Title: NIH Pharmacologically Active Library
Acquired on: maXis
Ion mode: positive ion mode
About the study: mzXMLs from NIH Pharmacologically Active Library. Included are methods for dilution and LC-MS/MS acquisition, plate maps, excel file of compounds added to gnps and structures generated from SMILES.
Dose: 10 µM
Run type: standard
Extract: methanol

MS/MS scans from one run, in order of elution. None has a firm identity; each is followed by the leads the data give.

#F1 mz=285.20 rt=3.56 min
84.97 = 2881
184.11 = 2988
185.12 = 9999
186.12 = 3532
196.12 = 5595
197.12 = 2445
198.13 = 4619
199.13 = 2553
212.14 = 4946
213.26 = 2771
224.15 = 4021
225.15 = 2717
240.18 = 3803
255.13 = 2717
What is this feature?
Ion formula probably C18H25N2O+. This scan alone may not settle the call.

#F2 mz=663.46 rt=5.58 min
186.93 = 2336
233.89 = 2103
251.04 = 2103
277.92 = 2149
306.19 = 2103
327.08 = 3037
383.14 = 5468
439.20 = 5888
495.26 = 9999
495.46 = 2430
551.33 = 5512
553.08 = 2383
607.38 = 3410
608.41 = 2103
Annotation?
Ion formula probably C42H64O4P+. This scan alone may not settle the call.

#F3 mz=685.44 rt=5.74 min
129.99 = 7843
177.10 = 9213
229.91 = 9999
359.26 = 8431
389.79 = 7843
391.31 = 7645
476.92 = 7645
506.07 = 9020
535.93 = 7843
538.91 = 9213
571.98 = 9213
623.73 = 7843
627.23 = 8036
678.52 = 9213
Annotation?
Ion formula probably C42H63NaO4P+. This ion alone may not settle the call.

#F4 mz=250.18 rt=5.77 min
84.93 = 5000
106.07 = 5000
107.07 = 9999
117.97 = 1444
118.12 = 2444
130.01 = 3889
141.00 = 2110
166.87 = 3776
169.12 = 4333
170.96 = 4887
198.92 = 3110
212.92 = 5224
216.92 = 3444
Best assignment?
Ion formula probably C15H24NO2+.

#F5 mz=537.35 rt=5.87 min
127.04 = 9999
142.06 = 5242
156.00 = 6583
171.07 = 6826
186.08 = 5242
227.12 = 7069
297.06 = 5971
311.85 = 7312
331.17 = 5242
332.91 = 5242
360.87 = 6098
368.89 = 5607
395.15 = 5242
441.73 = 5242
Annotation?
Ion formula probably C28H50NaO8+. This scan alone may not settle the call.

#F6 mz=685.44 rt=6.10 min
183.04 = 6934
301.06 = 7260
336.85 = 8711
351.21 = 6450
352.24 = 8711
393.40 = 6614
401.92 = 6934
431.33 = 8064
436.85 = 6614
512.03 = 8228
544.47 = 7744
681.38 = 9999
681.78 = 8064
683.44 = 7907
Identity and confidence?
Ion formula probably C42H63NaO4P+. This ion alone may not settle the call.

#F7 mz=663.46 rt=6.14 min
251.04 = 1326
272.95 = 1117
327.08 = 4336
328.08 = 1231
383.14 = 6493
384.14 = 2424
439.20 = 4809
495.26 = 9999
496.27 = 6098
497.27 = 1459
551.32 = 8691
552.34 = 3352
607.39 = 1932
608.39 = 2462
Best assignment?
Ion formula probably C42H64O4P+. This scan alone may not settle the call.
Chance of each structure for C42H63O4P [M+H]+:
  Tris(2,4-di-tert-butylphenyl)phosphate, CC(C)(C)c1ccc(OP(=O)(Oc2ccc(C(C)(C)C)cc2C(C)(C)C)Oc2ccc(C(C)(C)C)cc2C(C)(C)C)c(C(C)(C)C)c1 (23%)
  tris(2,6-ditert-butylphenyl) phosphate, CC(C)(C)c1cccc(C(C)(C)C)c1OP(=O)(Oc1c(C(C)(C)C)cccc1C(C)(C)C)Oc1c(C(C)(C)C)cccc1C(C)(C)C (5%)
  tris(2,5-ditert-butylphenyl) phosphate, CC(C)(C)c1ccc(C(C)(C)C)c(OP(=O)(Oc2cc(C(C)(C)C)ccc2C(C)(C)C)Oc2cc(C(C)(C)C)ccc2C(C)(C)C)c1 (4%)
  tris(2,3-ditert-butylphenyl) phosphate, CC(C)(C)c1cccc(OP(=O)(Oc2cccc(C(C)(C)C)c2C(C)(C)C)Oc2cccc(C(C)(C)C)c2C(C)(C)C)c1C(C)(C)C (3%)
  CC(C)(C)c1cc(OP(=O)(Oc2ccc(C(C)(C)C)cc2C(C)(C)C)Oc2ccc(C(C)(C)C)cc2C(C)(C)C)cc(C(C)(C)C)c1 (3%)
  not listed (62%)

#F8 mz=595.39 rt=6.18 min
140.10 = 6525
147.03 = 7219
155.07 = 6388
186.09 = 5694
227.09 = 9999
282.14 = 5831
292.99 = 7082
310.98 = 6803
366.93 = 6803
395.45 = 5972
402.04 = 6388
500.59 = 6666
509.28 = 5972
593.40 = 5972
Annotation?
Ion formula probably C33H55O9+. This scan alone may not settle the call.

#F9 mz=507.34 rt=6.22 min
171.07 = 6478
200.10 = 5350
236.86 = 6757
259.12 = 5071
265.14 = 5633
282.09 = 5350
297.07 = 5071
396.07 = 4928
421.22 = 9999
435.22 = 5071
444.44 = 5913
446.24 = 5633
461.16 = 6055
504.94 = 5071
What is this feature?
Ion formula probably C29H47O7+. This scan alone may not settle the call.

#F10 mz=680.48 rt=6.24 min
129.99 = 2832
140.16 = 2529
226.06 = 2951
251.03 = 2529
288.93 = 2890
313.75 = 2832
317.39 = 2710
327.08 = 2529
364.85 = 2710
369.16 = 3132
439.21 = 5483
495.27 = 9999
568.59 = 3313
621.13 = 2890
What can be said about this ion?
Ion formula probably C42H67NO4P+. This ion alone may not settle the call.

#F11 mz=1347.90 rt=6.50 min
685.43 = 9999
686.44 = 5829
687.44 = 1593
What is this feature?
Ion formula probably C84H126NaO8P2+. This ion alone may not settle the call.

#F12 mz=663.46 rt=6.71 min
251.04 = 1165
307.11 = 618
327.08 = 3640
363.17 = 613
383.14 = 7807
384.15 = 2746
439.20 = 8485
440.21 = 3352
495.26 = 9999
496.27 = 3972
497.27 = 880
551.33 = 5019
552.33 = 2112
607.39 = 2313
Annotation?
Likely Tris(2,4-di-tert-butylphenyl)phosphate, CC(C)(C)c1ccc(OP(=O)(Oc2ccc(C(C)(C)C)cc2C(C)(C)C)Oc2ccc(C(C)(C)C)cc2C(C)(C)C)c(C(C)(C)C)c1 (C42H63O4P, [M+H]+). Likely class: Organic phosphoric acids and derivatives. This scan alone may not settle the call.
Chance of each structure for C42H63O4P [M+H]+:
  Tris(2,4-di-tert-butylphenyl)phosphate, CC(C)(C)c1ccc(OP(=O)(Oc2ccc(C(C)(C)C)cc2C(C)(C)C)Oc2ccc(C(C)(C)C)cc2C(C)(C)C)c(C(C)(C)C)c1 (74%)
  tris(3,5-ditert-butylphenyl) phosphate, CC(C)(C)c1cc(OP(=O)(Oc2cc(C(C)(C)C)cc(C(C)(C)C)c2)Oc2cc(C(C)(C)C)cc(C(C)(C)C)c2)cc(C(C)(C)C)c1 (3%)
  not listed (23%)

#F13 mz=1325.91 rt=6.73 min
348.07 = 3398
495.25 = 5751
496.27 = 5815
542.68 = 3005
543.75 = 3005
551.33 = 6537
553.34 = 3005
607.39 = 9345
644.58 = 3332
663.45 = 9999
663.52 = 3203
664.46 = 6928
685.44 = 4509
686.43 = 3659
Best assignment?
Ion formula C84H127O8P2+; adduct and structure open. This ion alone may not settle the call.

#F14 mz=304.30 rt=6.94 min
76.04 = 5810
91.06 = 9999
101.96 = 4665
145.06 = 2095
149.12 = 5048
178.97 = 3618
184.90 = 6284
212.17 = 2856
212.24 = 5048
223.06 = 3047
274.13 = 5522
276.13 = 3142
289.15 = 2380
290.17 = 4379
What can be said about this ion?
Ion formula probably C21H38N+. This scan alone may not settle the call.

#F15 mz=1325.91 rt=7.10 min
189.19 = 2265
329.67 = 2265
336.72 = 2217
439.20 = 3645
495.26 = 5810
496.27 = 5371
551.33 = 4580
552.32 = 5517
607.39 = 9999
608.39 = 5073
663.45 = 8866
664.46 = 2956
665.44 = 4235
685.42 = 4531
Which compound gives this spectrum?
Ion formula probably C84H127O8P2+. This ion alone may not settle the call.

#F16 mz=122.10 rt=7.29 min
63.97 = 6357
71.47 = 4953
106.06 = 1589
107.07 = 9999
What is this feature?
Tentatively N,N-Dimethylaniline, CN(C)c1ccccc1 (C8H11N, [M+H]+). This scan alone may not settle the call.
Chance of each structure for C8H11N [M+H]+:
  N,N-Dimethylaniline, CN(C)c1ccccc1 (58%)
  not listed (42%)

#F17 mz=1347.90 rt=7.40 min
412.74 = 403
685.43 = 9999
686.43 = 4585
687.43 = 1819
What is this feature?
Ion formula probably C84H126NaO8P2+. This ion alone may not settle the call.

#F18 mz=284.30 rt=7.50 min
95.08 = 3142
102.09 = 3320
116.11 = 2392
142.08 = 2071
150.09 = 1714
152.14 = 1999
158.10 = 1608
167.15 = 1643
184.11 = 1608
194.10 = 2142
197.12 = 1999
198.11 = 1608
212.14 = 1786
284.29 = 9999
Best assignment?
Ion formula probably C18H38NO+. This scan alone may not settle the call.

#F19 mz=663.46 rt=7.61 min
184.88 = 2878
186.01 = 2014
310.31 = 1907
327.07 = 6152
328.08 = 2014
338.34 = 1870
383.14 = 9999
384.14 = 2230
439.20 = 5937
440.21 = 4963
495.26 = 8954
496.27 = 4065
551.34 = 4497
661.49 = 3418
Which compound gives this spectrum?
Ion formula C42H64O4P+; adduct and structure open. This scan alone may not settle the call.

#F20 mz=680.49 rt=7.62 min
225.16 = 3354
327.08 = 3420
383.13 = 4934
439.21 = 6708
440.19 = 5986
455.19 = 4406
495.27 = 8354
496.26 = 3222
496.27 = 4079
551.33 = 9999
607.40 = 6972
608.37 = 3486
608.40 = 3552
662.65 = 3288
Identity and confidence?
Ion formula probably C42H67NO4P+. This scan alone may not settle the call.

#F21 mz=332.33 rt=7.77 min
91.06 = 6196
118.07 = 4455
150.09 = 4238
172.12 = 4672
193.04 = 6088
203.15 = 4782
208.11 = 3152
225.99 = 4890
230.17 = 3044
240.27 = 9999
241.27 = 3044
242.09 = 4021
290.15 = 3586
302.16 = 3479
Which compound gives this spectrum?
Ion formula probably C23H42N+. This scan alone may not settle the call.

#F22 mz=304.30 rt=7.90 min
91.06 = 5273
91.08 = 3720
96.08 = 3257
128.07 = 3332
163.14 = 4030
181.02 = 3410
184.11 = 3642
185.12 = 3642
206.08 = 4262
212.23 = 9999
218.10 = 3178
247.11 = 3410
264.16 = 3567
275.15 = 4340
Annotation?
Ion formula probably C21H38N+. This scan alone may not settle the call.

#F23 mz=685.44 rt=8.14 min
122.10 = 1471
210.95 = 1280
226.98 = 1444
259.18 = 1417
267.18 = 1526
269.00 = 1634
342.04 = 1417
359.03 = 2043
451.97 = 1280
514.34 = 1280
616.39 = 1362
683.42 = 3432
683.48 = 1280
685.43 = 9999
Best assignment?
Ion formula probably C42H63NaO4P+. This ion alone may not settle the call.

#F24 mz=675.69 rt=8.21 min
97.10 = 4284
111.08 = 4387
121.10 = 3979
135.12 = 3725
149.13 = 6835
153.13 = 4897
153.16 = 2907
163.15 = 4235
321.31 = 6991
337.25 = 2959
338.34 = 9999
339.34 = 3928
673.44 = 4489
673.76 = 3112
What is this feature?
Ion formula C44H87N2O2+; adduct and structure open. This scan alone may not settle the call.

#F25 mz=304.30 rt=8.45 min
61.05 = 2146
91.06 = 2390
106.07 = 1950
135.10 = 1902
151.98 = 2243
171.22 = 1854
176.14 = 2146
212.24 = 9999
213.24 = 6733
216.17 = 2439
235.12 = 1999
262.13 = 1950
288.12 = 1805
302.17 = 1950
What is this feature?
Ion formula probably C21H38N+. This scan alone may not settle the call.

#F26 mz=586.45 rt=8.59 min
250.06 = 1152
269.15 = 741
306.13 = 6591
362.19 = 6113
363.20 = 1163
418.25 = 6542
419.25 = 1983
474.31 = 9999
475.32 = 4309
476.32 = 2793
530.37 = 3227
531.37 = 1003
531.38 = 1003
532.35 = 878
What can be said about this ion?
C36H61NO3P+; most likely C36H60NO3P as [M+H]+. No structure assigned. Likely class: Benzene and substituted derivatives.
Chance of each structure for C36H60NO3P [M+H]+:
  CCCCN(CCCC)P(=O)(Oc1ccc(C(C)(C)C)cc1C(C)(C)C)Oc1ccc(C(C)(C)C)cc1C(C)(C)C (in silico) (11%)
  CC(C)(C)c1cc(C(C)(C)C)c(OP(N)(=O)Oc2c(C(C)(C)C)cc(C(C)(C)C)cc2C(C)(C)C)c(C(C)(C)C)c1 (in silico) (3%)
  not listed (86%)

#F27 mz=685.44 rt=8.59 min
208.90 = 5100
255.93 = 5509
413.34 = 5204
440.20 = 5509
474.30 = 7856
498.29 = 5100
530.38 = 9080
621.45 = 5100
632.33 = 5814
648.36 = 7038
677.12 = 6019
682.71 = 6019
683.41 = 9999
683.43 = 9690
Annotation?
Ion formula probably C42H63NaO4P+. This ion alone may not settle the call.

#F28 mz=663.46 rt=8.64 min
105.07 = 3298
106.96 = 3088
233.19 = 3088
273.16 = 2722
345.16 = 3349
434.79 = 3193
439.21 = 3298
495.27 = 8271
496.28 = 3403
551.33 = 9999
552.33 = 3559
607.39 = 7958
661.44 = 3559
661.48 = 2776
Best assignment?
Ion formula probably C42H64O4P+. This scan alone may not settle the call.

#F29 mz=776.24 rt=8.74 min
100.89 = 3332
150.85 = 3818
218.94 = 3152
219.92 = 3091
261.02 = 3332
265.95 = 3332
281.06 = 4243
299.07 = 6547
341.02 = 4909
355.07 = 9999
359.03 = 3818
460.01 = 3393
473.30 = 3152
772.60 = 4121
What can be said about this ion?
Likely siloxane background ion. This scan alone may not settle the call.
